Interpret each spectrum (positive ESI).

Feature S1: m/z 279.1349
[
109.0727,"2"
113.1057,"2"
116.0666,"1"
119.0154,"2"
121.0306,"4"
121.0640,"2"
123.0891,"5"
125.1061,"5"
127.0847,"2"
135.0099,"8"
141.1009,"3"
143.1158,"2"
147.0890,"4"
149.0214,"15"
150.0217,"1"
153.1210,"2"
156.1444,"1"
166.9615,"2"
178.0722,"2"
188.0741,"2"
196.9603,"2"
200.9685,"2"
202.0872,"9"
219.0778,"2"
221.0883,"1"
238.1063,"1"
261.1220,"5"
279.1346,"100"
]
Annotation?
Fragments with one fitting formula: 141.1009 C7H13N2O+, 125.1061 C7H13N2+, 121.0640 C8H9O+. RT = 13.2 min Collision energy 20.

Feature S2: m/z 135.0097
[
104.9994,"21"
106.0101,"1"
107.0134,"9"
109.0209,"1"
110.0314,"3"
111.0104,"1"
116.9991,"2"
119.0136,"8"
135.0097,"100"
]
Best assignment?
Mass differences fit H2O to 116.9991, CH2O to 104.9994. RT = 13.2 min Collision energy 8.

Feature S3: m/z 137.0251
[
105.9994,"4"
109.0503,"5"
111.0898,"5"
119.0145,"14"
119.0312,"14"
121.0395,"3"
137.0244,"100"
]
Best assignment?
Best ion formula, uncertain: C4H9O3S+. This scan alone may not settle the call. RT = 13.2 min Collision energy 8.5.

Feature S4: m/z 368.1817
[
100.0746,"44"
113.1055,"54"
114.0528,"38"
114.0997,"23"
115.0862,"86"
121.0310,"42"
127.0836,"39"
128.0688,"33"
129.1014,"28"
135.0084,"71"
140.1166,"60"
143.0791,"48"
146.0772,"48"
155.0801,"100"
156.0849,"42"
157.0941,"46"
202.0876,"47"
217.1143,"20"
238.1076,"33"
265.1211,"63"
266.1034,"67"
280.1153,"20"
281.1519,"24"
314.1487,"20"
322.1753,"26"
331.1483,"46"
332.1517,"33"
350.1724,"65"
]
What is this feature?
Mass differences fit CH2O2 to 322.1753. Fragments with one fitting formula: 155.0801 C7H11N2O2+, 140.1166 C7H14N3+, 129.1014 C6H13N2O+, 100.0746 C5H10NO+. RT = 13.2 min Collision energy 27.

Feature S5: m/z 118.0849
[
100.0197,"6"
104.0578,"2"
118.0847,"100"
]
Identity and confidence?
The ion is C5H12NO2+. This scan alone may not settle the call. RT = 13.3 min Collision energy 7.

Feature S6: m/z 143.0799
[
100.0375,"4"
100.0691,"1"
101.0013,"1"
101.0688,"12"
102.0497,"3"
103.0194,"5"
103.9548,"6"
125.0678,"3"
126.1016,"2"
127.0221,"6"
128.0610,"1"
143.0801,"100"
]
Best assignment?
Mass differences fit C2H2O to 101.0688. RT = 13.3 min Collision energy 9.

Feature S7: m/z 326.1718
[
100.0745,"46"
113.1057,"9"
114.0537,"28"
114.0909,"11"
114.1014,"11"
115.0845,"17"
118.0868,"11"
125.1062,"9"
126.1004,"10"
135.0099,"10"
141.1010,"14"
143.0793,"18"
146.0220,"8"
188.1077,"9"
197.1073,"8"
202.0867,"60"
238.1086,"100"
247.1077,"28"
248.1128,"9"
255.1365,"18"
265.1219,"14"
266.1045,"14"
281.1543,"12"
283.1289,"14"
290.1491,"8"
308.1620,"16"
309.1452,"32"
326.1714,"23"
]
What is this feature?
Mass differences fit NH3 to 309.1452, H2O to 308.1620. Fragments with one fitting formula: 141.1010 C7H13N2O+, 125.1062 C7H13N2+, 114.1014 C5H12N3+, 114.0537 C5H8NO2+, 100.0745 C5H10NO+. RT = 13.3 min Collision energy 24.

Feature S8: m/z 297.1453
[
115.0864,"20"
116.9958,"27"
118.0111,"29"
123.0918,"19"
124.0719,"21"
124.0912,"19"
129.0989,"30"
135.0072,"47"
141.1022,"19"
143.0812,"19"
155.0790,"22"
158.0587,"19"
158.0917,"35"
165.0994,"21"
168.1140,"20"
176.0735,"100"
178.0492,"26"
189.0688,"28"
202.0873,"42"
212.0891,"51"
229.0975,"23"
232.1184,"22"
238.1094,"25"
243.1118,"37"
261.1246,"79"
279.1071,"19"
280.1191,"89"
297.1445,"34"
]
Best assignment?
Mass differences fit NH3 to 280.1191, 2 H2O to 261.1246. RT = 13.4 min Collision energy 21.

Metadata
Organism: Homo sapiens
Mass spectrometer: Agilent 6550 QTOF
Run details: method: HILIC positive mode; material: follicular fluid; fertility status: Control; sample source: Follicular fluid
Study: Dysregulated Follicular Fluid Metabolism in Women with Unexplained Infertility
